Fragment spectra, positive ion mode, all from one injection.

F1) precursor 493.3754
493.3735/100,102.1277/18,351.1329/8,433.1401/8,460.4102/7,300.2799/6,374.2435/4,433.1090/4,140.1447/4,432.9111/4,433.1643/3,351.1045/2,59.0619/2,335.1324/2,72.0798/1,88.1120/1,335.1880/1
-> Low-mass fragments fit 102.1277 C6H16N+, 88.1120 C5H14N+, 72.0798 C4H10N+. No confident formula. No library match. tR 0.8 min.

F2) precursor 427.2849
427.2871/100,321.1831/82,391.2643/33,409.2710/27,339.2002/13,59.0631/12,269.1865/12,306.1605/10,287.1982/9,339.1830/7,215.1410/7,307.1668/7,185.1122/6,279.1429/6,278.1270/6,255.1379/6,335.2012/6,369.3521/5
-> Neutral losses: 2 H2O to 391.2643. No confident formula. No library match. tR 1.4 min.

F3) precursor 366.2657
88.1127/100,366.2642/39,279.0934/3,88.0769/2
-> Tentative composition C21H36NO4+. (p = 0.85). tR 2.3 min.
Peak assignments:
  366.2642 = C21H36NO4+ (precursor)
  88.1127 = C5H14N+

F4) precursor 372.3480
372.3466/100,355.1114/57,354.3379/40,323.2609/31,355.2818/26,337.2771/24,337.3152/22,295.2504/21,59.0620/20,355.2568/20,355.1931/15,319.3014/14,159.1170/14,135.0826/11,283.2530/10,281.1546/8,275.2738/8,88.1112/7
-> Tentative composition C22H46NO3+. tR 1.5 min.

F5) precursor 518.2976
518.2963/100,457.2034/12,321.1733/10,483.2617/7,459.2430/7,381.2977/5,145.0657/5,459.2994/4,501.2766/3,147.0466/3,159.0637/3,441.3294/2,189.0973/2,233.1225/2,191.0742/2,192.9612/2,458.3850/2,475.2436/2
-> Neutral losses: H2O + NH3 to 483.2617. No confident formula. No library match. tR 1.9 min.

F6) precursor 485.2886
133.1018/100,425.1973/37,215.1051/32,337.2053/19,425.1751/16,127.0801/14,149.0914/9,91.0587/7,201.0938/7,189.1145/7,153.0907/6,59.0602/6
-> Low-mass fragments fit 149.0914 C5H13N2O3+, 133.1018 C10H13+, 59.0602 C2H7N2+. No confident formula. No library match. tR 1.9 min.

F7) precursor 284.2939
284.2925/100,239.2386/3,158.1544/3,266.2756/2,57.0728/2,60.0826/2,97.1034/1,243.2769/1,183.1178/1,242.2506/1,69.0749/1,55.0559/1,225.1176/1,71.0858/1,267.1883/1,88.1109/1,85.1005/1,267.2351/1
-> Tentative composition C18H38NO+. May be an in-source fragment. tR 2.3 min.

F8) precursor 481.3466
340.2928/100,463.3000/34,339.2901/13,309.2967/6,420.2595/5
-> Tentative composition C24H51NO6P+. The selected precursor is its M+1 isotope peak. tR 1.9 min.

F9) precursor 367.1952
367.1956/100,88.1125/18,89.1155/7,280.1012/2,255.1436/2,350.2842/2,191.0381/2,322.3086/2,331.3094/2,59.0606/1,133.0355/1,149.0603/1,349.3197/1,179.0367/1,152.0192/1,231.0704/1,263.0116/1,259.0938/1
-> Low-mass fragments fit 88.1125 C5H14N+, 59.0606 C2H7N2+. No confident formula. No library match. tR 1.7 min.

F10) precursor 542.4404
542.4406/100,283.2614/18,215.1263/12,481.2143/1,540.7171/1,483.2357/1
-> Tentative formulas, best first: C31H60NO6+, score 0.43. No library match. tR 1.6 min.

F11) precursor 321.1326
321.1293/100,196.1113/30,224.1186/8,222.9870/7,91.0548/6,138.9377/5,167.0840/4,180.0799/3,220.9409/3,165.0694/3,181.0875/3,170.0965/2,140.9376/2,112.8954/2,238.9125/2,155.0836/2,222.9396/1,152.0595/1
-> Low-mass fragments fit 170.0965 C12H12N+, 91.0548 C7H7+. Possible markers: 91.0548 (benzyl or tropylium). No confident formula. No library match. tR 0.4 min.

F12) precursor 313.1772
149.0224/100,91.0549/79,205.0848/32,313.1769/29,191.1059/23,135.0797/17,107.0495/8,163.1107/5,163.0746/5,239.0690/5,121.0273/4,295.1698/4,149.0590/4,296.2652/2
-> C20H25O3+; most likely C20H24O3 as [M+H]+. No structure assigned. (p = 0.86). tR 1.1 min.
Peak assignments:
  313.1769 = C20H25O3+ (precursor)
  205.0848 = C12H13O3+
  191.1059 = C12H15O2+
  163.1107 = C11H15O+
  163.0746 = C10H11O2+
  149.0224 = C8H5O3+
  135.0797 = C9H11O+
  107.0495 = C7H7O+
  91.0549 = C7H7+

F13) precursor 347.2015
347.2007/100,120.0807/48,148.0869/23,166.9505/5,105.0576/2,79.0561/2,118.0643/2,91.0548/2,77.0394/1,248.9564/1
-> Tentative composition C17H27N6S+. (p = 0.72). tR 0.4 min.
Chance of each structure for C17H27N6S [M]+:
  CC(C)N(c1n[n+](C)c(N=Nc2ccc(N(C)C)cc2)s1)C(C)C (0.30)
  other (0.70)
Peak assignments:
  347.2007 = C17H27N6S+ (precursor)
  148.0869 = C8H10N3+
  120.0807 = C8H10N+

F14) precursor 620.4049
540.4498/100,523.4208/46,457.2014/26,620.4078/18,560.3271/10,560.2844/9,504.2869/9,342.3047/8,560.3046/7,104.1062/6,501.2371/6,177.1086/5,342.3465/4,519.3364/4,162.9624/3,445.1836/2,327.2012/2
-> Neutral losses: SO3 to 540.4498. Low-mass fragments fit 104.1062 C5H14NO+. No confident formula. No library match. tR 1.6 min.

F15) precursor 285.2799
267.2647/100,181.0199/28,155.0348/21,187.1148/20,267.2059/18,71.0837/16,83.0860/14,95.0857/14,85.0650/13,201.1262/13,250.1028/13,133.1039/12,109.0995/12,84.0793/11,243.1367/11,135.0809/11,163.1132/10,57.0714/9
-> Low-mass fragments fit 83.0860 C6H11+. No confident formula. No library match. tR 2.3 min.

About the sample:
Organism or sample type: Mus musculus
Time: 24 weeks of age
Material: dorsal root ganglia
Strain: C57BL/6
Treatment: high-fat diet
Study: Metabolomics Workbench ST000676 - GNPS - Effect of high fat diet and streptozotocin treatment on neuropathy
